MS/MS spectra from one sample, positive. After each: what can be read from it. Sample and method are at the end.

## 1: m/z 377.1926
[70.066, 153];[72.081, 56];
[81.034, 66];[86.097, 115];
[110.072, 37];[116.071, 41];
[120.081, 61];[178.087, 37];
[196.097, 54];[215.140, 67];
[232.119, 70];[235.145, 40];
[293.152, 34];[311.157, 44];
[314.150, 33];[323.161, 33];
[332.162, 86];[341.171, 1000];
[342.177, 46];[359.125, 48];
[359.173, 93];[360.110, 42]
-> By mass alone: 86.097 C5H12N+, 81.034 C5H5O+, 70.066 C4H8N+. Often a marker: 70.066 (proline immonium); isomers are possible. tR 368 s.

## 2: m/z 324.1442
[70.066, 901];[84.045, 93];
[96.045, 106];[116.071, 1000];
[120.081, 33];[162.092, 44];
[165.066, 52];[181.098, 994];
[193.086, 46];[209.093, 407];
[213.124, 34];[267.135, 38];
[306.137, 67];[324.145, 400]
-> By mass alone: 116.071 C5H10NO2+, 96.045 C5H6NO+, 70.066 C4H8N+. Often a marker: 70.066 (proline immonium); isomers are possible. tR 369 s.

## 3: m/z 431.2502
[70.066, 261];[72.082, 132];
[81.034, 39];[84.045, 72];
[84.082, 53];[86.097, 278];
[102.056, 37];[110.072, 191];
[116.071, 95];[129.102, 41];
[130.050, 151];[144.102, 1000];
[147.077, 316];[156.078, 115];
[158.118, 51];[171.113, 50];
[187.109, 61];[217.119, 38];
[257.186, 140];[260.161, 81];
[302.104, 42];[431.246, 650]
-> By mass alone: 147.077 C5H11N2O3+, 144.102 C7H14NO2+, 86.097 C5H12N+. Often a marker: 86.097 (leucine or isoleucine immonium); isomers are possible. Tentative formulas, best first: C19H35N4O7+, score 0.14. tR 370 s.

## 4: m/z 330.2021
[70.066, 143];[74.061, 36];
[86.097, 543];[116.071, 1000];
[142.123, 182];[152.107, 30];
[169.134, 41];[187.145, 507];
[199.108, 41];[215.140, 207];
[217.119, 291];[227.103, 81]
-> Tentatively Ile-Thr-Pro, CCC(C)C(N)C(=O)NC(C(=O)N1CCCC1C(=O)O)C(C)O or a related isomer (C15H27N3O5, [M+H]+). Class: Carboxylic acids and derivatives. Confidence 0.53. tR 371 s.
Ranked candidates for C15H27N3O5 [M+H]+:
  Ile-Thr-Pro, CCC(C)C(N)C(=O)NC(C(=O)N1CCCC1C(=O)O)C(C)O: 25%
  Leu-Thr-Pro, CC(C)CC(N)C(=O)NC(C(=O)N1CCCC1C(=O)O)C(C)O: 13%
  something else: 62%

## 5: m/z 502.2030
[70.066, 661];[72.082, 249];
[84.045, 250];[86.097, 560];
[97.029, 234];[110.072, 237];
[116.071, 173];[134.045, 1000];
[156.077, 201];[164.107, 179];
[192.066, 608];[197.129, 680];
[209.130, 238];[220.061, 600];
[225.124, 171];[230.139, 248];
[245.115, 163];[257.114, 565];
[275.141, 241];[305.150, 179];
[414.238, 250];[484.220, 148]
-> By mass alone: 86.097 C5H12N+, 84.045 C4H6NO+, 70.066 C4H8N+. Often a marker: 86.097 (leucine or isoleucine immonium), 84.045 (glutamate or glutamine fragment), 70.066 (proline immonium); isomers are possible. Tentative formulas, best first: C21H32N3O11+, score 0.21. tR 369 s.

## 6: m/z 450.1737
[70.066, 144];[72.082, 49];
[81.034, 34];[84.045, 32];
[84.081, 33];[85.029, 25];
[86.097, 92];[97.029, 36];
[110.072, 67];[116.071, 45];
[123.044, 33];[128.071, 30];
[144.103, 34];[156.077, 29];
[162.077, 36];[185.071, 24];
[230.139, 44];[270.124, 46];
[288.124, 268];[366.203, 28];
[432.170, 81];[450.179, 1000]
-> Losses from the precursor: C6H10O5 to 288.124. By mass alone: 110.072 C5H8N3+, 86.097 C5H12N+, 70.066 C4H8N+. Often a marker: 110.072 (histidine immonium), 86.097 (leucine or isoleucine immonium), 70.066 (proline immonium); isomers are possible. tR 370 s.

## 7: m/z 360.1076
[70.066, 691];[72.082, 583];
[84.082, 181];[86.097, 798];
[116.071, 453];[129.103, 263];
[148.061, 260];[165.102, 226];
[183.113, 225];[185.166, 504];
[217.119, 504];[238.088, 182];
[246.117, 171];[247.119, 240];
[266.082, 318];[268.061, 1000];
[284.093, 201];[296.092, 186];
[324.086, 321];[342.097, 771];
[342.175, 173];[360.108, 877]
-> Tentative composition C18H18NO7+. Another ion of the same compound would help confirm this. tR 370 s.

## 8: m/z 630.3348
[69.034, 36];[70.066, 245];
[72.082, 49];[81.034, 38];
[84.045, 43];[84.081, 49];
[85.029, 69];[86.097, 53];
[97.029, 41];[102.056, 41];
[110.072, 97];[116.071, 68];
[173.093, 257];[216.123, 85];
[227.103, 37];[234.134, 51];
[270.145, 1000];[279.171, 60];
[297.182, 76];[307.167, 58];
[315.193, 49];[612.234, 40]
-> By mass alone: 173.093 C7H13N2O3+, 110.072 C5H8N3+, 70.066 C4H8N+. Often a marker: 70.066 (proline immonium); isomers are possible. tR 370 s.

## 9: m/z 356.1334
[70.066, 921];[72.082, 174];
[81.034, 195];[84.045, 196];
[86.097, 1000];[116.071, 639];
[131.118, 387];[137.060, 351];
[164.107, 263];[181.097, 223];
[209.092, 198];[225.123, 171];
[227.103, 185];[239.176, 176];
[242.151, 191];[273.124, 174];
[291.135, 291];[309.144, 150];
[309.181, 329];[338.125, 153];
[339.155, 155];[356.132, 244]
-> Losses from the precursor: H2O to 338.125. Tentative composition C16H22NO8+. Another ion of the same compound would help confirm this. Confidence 0.89. tR 370 s.

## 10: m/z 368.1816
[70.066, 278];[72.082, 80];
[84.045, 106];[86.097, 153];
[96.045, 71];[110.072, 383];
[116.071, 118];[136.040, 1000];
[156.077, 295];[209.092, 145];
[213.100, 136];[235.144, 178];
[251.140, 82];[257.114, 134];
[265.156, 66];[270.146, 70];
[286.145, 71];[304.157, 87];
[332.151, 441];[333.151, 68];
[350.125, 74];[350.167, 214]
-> By mass alone: 156.077 C6H10N3O2+, 110.072 C5H8N3+, 70.066 C4H8N+. Often a marker: 110.072 (histidine immonium), 70.066 (proline immonium); isomers are possible. tR 370 s.

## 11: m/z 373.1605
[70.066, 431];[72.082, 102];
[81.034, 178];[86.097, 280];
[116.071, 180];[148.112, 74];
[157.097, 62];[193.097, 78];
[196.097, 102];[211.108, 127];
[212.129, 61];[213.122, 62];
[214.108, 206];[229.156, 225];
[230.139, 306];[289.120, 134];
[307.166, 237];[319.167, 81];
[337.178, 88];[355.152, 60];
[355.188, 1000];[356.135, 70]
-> Losses from the precursor: C6H10O5 to 211.108. By mass alone: 116.071 C5H10NO2+, 86.097 C5H12N+, 70.066 C4H8N+. Often a marker: 86.097 (leucine or isoleucine immonium), 70.066 (proline immonium); isomers are possible. tR 369 s.

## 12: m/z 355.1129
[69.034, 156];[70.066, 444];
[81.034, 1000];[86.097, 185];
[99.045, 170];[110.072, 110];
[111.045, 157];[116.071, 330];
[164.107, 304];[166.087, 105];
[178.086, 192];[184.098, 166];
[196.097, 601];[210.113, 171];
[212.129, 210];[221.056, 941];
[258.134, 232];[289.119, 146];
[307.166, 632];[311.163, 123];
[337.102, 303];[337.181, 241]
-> By mass alone: 116.071 C5H10NO2+, 81.034 C5H5O+, 70.066 C4H8N+. Often a marker: 70.066 (proline immonium); isomers are possible. tR 369 s.

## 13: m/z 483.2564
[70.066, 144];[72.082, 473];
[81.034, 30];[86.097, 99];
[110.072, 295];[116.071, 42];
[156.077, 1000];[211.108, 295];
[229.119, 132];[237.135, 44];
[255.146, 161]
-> By mass alone: 156.077 C6H10N3O2+, 110.072 C5H8N3+, 72.082 C4H10N+. Often a marker: 110.072 (histidine immonium); isomers are possible. tR 368 s.

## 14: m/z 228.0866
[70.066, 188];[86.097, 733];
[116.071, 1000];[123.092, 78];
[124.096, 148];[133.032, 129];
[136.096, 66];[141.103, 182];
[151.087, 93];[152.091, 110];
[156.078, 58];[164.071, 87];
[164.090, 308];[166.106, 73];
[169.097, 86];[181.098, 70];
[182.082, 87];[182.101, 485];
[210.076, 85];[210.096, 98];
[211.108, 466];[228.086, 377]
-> Tentative composition C10H14NO5+. tR 369 s.

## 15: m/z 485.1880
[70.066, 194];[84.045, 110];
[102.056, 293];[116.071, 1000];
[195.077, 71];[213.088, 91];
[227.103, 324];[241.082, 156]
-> Tentative composition C20H29N4O10+. Confidence 0.89. tR 369 s.

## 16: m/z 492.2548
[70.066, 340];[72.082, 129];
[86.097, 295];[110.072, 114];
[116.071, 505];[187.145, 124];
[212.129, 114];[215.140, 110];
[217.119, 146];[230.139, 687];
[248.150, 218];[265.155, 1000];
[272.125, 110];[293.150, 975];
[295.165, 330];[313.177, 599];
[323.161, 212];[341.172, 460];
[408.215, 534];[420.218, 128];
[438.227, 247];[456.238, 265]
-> Likely formula C21H37N3O10 ([M+H]+, ion C21H38N3O10+). Class: Carboxylic acids and derivatives. Confidence 0.78. tR 369 s.
Ranked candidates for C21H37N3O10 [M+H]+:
  CC(C)CC(NCC(=O)C(O)C(O)C(O)CO)C(=O)NC(C(=O)N1CCCC1C(=O)O)C(C)O (in silico): 9%
  CCC(C)C(NCC(=O)C(O)C(O)C(O)CO)C(=O)NC(C(=O)N1CCCC1C(=O)O)C(C)O (in silico): 5%
  something else: 86%

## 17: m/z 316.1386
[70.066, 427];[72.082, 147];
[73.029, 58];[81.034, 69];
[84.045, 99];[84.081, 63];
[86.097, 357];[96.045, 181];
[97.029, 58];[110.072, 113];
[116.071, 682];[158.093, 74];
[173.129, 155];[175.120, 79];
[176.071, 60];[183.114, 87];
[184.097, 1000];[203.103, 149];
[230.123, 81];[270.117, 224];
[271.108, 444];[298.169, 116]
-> Losses from the precursor: C5H8O4 to 184.097. By mass alone: 116.071 C5H10NO2+, 86.097 C5H12N+, 70.066 C4H8N+. Often a marker: 86.097 (leucine or isoleucine immonium), 70.066 (proline immonium); isomers are possible. tR 369 s.

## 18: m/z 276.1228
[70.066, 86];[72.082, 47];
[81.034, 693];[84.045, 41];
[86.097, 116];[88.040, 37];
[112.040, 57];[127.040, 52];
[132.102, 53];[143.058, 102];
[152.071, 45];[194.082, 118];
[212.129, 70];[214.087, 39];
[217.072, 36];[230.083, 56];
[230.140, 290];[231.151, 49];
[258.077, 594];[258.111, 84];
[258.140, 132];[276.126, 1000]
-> Likely formula C15H17NO4 ([M+H]+, ion C15H18NO4+). tR 368 s.

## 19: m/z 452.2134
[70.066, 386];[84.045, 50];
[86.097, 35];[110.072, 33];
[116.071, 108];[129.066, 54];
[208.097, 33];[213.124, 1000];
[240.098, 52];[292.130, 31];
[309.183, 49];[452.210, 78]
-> Tentative composition C20H30N5O7+. Confidence 0.53. tR 370 s.

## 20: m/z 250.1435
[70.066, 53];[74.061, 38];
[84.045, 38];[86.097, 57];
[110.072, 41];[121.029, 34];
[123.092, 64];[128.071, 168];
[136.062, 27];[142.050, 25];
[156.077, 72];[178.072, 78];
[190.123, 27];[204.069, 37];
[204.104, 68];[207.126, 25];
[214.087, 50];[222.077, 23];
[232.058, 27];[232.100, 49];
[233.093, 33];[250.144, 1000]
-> Losses from the precursor: C2H4O2 to 190.123. Tentative composition C14H20NO3+. tR 368 s.

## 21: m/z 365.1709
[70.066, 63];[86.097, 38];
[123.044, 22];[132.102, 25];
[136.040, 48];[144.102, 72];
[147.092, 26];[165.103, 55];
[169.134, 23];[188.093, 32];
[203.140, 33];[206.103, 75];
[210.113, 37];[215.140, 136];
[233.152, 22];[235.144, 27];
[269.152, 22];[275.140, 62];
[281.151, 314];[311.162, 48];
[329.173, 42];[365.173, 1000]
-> Tentative composition C18H25N2O6+. Another ion of the same compound would help confirm this. Confidence 0.51. tR 370 s.

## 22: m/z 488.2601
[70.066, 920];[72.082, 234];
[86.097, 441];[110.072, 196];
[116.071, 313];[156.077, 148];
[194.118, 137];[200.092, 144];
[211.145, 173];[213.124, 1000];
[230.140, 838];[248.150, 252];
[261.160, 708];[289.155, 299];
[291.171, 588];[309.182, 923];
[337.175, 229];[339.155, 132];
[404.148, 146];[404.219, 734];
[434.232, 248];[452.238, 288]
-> Likely formula C22H37N3O9 ([M+H]+, ion C22H38N3O9+). Confidence 0.80. tR 368 s.
Ranked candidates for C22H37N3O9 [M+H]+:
  CC(C)CC(NCC(=O)C(O)C(O)C(O)CO)C(=O)N1CCCC1C(=O)N1CCCC1C(=O)O (in silico): 9%
  CCC(C)C(NCC(=O)C(O)C(O)C(O)CO)C(=O)N1CCCC1C(=O)N1CCCC1C(=O)O (in silico): 5%
  something else: 86%

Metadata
Source given for the study: cereal vinegar sediment (food)
MS platform: Q Exactive HF-X
Sample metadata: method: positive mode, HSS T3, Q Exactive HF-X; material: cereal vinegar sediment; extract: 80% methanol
Project: LC-MS raw data for cereal vinegar sediments
Keywords: cereal vinegar sediment, LC-MS
Accession: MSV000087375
